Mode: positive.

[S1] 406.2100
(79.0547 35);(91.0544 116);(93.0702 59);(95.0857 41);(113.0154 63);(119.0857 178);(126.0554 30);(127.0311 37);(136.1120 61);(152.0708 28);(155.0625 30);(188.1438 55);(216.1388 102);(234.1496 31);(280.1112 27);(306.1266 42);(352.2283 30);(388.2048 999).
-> Fragments with one fitting formula: 136.1120 C9H14N+, 119.0857 C9H11+, 93.0702 C7H9+, 91.0544 C7H7+. tR 330 s.

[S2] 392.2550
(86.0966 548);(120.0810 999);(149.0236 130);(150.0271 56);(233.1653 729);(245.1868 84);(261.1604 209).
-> [M+H]+ of C21H33N3O4; a weak lead is Phe-Leu-Ile, CCC(C)C(NC(=O)C(CC(C)C)NC(=O)C(N)Cc1ccccc1)C(=O)O or something close to it. Likely class: Polypeptides. tR 337 s.
Annotated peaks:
  86.0966 C5H12N+
  120.0810 C8H10N+
  149.0236 C8H5O3+
  233.1653 C14H21N2O+
  245.1868 C12H25N2O3+
  261.1604 C15H21N2O2+

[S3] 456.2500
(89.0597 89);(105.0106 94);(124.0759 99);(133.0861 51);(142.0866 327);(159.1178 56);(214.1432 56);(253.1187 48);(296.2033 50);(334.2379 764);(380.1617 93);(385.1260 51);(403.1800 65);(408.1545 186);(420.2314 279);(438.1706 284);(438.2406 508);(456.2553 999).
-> Mass differences fit H2O to 438.2406. Candidate ion formulas, none certain: C23H39NO6P+ (69% of fragment height). The first would be C23H38NO6P as [M+H]+. If C23H39NO6P+: peaks explained: 438.2406 C23H37NO5P+, 420.2314 C23H35NO4P+, 334.2379 C20H32NO3+, 214.1432 C11H20NO3+, 159.1178 C12H15+, 142.0866 C7H12NO2+, 124.0759 C7H10NO+. tR 345 s.

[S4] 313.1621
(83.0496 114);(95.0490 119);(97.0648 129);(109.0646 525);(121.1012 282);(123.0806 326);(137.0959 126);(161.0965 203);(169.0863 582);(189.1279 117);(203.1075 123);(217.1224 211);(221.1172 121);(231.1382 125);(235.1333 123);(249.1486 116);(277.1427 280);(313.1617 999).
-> Fragments with one fitting formula: 123.0806 C8H11O+, 121.1012 C9H13+, 97.0648 C6H9O+, 95.0490 C6H7O+, 83.0496 C5H7O+. tR 347 s.

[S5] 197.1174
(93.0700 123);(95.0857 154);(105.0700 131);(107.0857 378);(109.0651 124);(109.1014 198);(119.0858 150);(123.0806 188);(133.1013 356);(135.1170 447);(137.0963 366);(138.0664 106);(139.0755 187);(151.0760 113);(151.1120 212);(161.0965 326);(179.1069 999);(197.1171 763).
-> [M+H]+ of C11H16O3; best candidate, uncertain: Loliolide, CC1(C)CC(O)CC2(C)OC(=O)C=C12. Likely class: Benzofurans. tR 333 s.
Annotated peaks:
  93.0700 C7H9+
  95.0857 C7H11+
  105.0700 C8H9+ (C3H8O3 lost)
  107.0857 C8H11+ (C3H6O3 lost)
  109.0651 C7H9O+ (C4H8O2 lost)
  109.1014 C8H13+ (C3H4O3 lost)
  119.0858 C9H11+ (C2H6O3 lost)
  123.0806 C8H11O+ (C3H6O2 lost)
  133.1013 C10H13+ (CH2O2 + H2O lost)
  135.1170 C10H15+ (CH2O3 lost)
  137.0963 C9H13O+ (C2H4O2 lost)
  139.0755 C8H11O2+ (C3H6O lost)
  151.0760 C9H11O2+ (C2H6O lost)
  151.1120 C10H15O+ (CH2O2 lost)
  161.0965 C11H13O+ (2 H2O lost)
  179.1069 C11H15O2+ (H2O lost)
  197.1171 C11H17O3+ (precursor)
Structure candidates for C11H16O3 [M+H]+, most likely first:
  Loliolide, CC1(C)CC(O)CC2(C)OC(=O)C=C12: 0.65
  other: 0.35

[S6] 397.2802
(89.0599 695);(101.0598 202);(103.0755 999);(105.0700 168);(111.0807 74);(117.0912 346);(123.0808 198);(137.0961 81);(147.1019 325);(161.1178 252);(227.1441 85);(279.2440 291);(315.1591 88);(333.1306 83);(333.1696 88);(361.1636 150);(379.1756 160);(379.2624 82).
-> Likely formula C19H40O8 ([M+H]+, ion C19H41O8+). tR 346 s.
Annotated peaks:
  89.0599 C4H9O2+
  101.0598 C5H9O2+
  103.0755 C5H11O2+
  105.0700 C8H9+
  111.0807 C7H11O+
  117.0912 C6H13O2+
  123.0808 C8H11O+
  137.0961 C9H13O+
  147.1019 C7H15O3+
  161.1178 C8H17O3+

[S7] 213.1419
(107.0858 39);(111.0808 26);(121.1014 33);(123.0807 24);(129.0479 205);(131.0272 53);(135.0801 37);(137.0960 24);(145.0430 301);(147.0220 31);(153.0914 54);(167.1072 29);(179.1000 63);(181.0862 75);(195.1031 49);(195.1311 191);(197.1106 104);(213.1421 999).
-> Mass differences fit H2O to 195.1311. Fragments with one fitting formula: 121.1014 C9H13+, 107.0858 C8H11+. tR 352 s.

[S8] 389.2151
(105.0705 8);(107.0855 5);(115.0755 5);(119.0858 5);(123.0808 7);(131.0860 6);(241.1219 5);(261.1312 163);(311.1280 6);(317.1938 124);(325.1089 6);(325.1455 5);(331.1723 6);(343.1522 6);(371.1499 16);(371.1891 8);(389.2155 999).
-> [M+Na]+ of C17H34O8; best candidate, uncertain: CCCCOCCOCCOCCOCCOCCOCCC(=O)O. Likely class: Carboxylic acids and derivatives. tR 344 s.
Annotated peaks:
  105.0705 C8H9+
  123.0808 C8H11O+
  261.1312 C10H22NaO6+
  317.1938 C14H30NaO6+ (C3H4O2 lost)
  389.2155 C17H34NaO8+ (precursor)
Structure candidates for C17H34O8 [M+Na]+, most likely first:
  CCCCOCCOCCOCCOCCOCCOCCC(=O)O: 0.64
  other: 0.36

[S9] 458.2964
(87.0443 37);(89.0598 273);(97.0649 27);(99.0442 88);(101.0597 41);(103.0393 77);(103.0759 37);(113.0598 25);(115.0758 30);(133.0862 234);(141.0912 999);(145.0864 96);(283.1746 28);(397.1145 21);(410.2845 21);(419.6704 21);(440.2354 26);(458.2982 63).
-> Likely formula C20H40O10 ([M+NH4]+, ion C20H44NO10+). tR 341 s.
Annotated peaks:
  89.0598 C4H9O2+
  99.0442 C5H7O2+
  101.0597 C5H9O2+
  103.0393 C4H7O3+
  133.0862 C6H13O3+
  141.0912 C8H13O2+
  145.0864 C7H13O3+
  458.2982 C20H44NO10+ (precursor)

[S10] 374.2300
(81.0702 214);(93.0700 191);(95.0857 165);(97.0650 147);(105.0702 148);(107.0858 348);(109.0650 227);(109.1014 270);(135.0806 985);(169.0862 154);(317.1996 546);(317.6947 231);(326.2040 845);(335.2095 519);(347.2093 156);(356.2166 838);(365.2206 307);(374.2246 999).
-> Fragments with one fitting formula: 135.0806 C9H11O+, 109.1014 C8H13+, 109.0650 C7H9O+, 107.0858 C8H11+, 105.0702 C8H9+, 97.0650 C6H9O+, 95.0857 C7H11+, 93.0700 C7H9+, 81.0702 C6H9+. tR 338 s.

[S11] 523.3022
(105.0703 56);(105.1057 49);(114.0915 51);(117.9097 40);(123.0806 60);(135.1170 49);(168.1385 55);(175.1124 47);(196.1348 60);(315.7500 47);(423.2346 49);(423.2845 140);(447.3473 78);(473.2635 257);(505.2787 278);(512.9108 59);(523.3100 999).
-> Fragments with one fitting formula: 168.1385 C10H18NO+, 135.1170 C10H15+, 123.0806 C8H11O+, 114.0915 C6H12NO+, 105.0703 C8H9+. tR 332 s.

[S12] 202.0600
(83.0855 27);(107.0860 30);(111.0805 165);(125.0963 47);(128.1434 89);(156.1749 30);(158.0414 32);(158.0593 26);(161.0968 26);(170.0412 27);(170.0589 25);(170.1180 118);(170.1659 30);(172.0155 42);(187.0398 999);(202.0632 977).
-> No confident match or formula. tR 339 s.

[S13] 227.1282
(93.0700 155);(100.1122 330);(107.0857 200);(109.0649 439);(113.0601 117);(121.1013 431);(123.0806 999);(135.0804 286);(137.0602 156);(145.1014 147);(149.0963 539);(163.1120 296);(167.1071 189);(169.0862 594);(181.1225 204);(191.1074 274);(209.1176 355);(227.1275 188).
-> Likely formula C12H18O4 ([M+H]+, ion C12H19O4+). tR 332 s.
Annotated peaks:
  93.0700 C7H9+
  107.0857 C8H11+
  109.0649 C7H9O+
  113.0601 C6H9O2+
  121.1013 C9H13+
  123.0806 C8H11O+
  135.0804 C9H11O+ (C3H8O3 lost)
  137.0602 C8H9O2+ (C4H10O2 lost)
  145.1014 C11H13+ (CH6O4 lost)
  149.0963 C10H13O+ (C2H6O3 lost)
  163.1120 C11H15O+ (CH2O2 + H2O lost)
  167.1071 C10H15O2+ (C2H4O2 lost)
  169.0862 C9H13O3+ (C3H6O lost)
  181.1225 C11H17O2+ (CH2O2 lost)
  191.1074 C12H15O2+ (2 H2O lost)
  209.1176 C12H17O3+ (H2O lost)
  227.1275 C12H19O4+ (precursor)

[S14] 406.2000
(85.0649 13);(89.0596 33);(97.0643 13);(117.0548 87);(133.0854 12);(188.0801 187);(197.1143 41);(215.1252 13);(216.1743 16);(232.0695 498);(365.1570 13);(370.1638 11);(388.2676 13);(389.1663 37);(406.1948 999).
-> Fragments with one fitting formula: 117.0548 C5H9O3+, 89.0596 C4H9O2+. tR 341 s.

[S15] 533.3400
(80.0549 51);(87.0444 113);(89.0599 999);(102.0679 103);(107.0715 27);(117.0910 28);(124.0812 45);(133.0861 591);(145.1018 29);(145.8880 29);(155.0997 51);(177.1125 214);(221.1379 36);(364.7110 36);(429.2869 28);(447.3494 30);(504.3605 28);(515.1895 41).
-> Fragments with one fitting formula: 133.0861 C6H13O3+, 89.0599 C4H9O2+, 87.0444 C4H7O2+. tR 339 s.

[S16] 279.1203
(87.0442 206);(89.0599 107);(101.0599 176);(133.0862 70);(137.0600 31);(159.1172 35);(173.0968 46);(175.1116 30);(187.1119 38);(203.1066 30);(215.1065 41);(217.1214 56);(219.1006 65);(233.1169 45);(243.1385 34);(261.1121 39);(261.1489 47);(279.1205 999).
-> Tentative composition C13H20NaO5+. A better scan would help confirm this. tR 327 s.
Annotated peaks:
  87.0442 C4H7O2+
  89.0599 C4H9O2+
  101.0599 C5H9O2+
  133.0862 C6H13O3+
  137.0600 C8H9O2+
  159.1172 C12H15+
  173.0968 C12H13O+
  175.1116 C12H15O+
  187.1119 C13H15O+ (H5NaO4 lost)
  203.1066 C13H15O2+ (H5NaO3 lost)
  279.1205 C13H20NaO5+ (precursor)

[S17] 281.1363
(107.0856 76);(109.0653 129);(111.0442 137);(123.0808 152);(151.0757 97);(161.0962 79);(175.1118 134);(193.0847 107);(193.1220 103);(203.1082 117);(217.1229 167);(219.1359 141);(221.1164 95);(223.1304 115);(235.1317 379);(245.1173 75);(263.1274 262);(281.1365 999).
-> Mass differences fit CH2O2 to 235.1317, C2H4O2 to 221.1164. Fragments with one fitting formula: 123.0808 C8H11O+, 111.0442 C6H7O2+, 109.0653 C7H9O+, 107.0856 C8H11+. tR 332 s.

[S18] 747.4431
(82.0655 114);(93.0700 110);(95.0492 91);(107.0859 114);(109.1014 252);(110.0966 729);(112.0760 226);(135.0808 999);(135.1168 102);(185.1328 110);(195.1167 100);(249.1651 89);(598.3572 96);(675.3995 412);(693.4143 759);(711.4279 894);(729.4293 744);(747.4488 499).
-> Likely formula C40H62N2O11 ([M+H]+, ion C40H63N2O11+). tR 325 s.
Annotated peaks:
  82.0655 C5H8N+
  93.0700 C7H9+
  95.0492 C6H7O+
  107.0859 C8H11+
  109.1014 C8H13+
  110.0966 C7H12N+
  112.0760 C6H10NO+
  135.0808 C9H11O+
  135.1168 C10H15+
  185.1328 C14H17+
  195.1167 C15H15+
  249.1651 C19H21+
  598.3572 C31H52NO10+
  675.3995 C40H55N2O7+ (H8O4 lost)
  693.4143 C40H57N2O8+ (3 H2O lost)
  747.4488 C40H63N2O11+ (precursor)

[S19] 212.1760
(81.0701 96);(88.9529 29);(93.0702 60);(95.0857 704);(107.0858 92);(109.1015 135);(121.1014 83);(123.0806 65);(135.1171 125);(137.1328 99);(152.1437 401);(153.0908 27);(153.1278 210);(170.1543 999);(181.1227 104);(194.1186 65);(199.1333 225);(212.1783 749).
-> Fragments with one fitting formula: 170.1543 C10H20NO+, 153.1278 C10H17O+, 152.1437 C10H18N+, 137.1328 C10H17+, 135.1171 C10H15+, 123.0806 C8H11O+, 121.1014 C9H13+, 109.1015 C8H13+, 107.0858 C8H11+, 95.0857 C7H11+, 93.0702 C7H9+, 81.0701 C6H9+. Candidate ion formulas, none certain: C11H22N3O+ (79% of fragment height). tR 330 s.

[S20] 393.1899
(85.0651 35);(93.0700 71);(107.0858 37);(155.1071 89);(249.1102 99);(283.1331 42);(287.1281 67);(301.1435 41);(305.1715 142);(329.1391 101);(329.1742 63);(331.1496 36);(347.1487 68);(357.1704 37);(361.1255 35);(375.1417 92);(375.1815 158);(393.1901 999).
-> Likely formula C21H28O7 ([M+H]+, ion C21H29O7+). A better scan would help confirm this. tR 351 s.
Annotated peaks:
  85.0651 C5H9O+
  93.0700 C7H9+
  107.0858 C8H11+
  155.1071 C9H15O2+
  283.1331 C18H19O3+
  287.1281 C17H19O4+
  301.1435 C18H21O4+ (C3H8O3 lost)
  329.1391 C19H21O5+ (C2H8O2 lost)
  329.1742 C20H25O4+ (CH2O2 + H2O lost)
  347.1487 C19H23O6+ (C2H6O lost)
  357.1704 C21H25O5+ (2 H2O lost)
  375.1815 C21H27O6+ (H2O lost)
  393.1901 C21H29O7+ (precursor)

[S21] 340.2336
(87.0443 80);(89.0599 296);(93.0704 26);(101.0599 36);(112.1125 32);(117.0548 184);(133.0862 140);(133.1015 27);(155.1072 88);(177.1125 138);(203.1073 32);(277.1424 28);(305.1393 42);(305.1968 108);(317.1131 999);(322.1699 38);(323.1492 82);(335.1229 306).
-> Ion formula C15H34NO7+; adduct and structure open. A better scan would help confirm this. tR 344 s.

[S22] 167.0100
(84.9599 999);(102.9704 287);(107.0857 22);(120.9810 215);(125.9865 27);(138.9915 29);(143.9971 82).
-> Likely calcium adduct ion: CaC3H8N2O2Na+. tR 346 s.

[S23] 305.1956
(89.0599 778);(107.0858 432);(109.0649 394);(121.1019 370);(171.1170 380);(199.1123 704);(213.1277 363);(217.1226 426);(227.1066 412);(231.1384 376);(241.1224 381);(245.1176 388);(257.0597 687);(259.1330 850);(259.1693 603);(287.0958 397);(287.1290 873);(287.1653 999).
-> Ion formula C15H29O6+; adduct and structure open. A better scan would help confirm this. tR 344 s.

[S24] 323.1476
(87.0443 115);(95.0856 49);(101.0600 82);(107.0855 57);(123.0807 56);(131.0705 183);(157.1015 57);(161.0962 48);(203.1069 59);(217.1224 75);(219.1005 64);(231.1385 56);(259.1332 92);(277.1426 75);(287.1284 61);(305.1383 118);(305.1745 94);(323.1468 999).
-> Mass differences fit H2O to 305.1383, CH2O2 to 277.1426. Candidate ion formulas, none certain: C17H23O6+ (90% of fragment height). The first would be C17H22O6 as [M+H]+. If C17H23O6+: fragments: 305.1383 C17H21O5+, 287.1284 C17H19O4+, 277.1426 C16H21O4+, 259.1332 C16H19O3+, 231.1385 C15H19O2+, 217.1224 C14H17O2+, 203.1069 C13H15O2+, 161.0962 C11H13O+, 157.1015 C12H13+, 131.0705 C6H11O3+, 123.0807 C8H11O+, 107.0855 C8H11+, 101.0600 C5H9O2+, 95.0856 C7H11+, 87.0443 C4H7O2+. tR 336 s.

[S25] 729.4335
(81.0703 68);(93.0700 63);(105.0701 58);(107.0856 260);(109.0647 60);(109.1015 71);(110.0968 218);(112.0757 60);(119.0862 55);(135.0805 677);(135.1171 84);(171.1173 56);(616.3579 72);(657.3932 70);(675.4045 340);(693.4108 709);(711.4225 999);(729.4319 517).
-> Likely formula C40H60N2O10 ([M+H]+, ion C40H61N2O10+). tR 336 s.
Annotated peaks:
  81.0703 C6H9+
  93.0700 C7H9+
  105.0701 C8H9+
  107.0856 C8H11+
  109.0647 C7H9O+
  109.1015 C8H13+
  110.0968 C7H12N+
  112.0757 C6H10NO+
  119.0862 C9H11+
  135.0805 C9H11O+
  135.1171 C10H15+
  171.1173 C13H15+
  657.3932 C40H53N2O6+ (H8O4 lost)
  693.4108 C40H57N2O8+ (2 H2O lost)
  711.4225 C40H59N2O9+ (H2O lost)
  729.4319 C40H61N2O10+ (precursor)

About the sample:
Organism: Pseudo-nitzschia multiseries
Acquired on: Q-Exactive
Preparation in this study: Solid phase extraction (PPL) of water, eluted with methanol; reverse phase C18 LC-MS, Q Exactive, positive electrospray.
Extract: unfiltered
Material: culture dissolved organic matter
Dataset: Pseudonitzschia Metabolomes
Tags: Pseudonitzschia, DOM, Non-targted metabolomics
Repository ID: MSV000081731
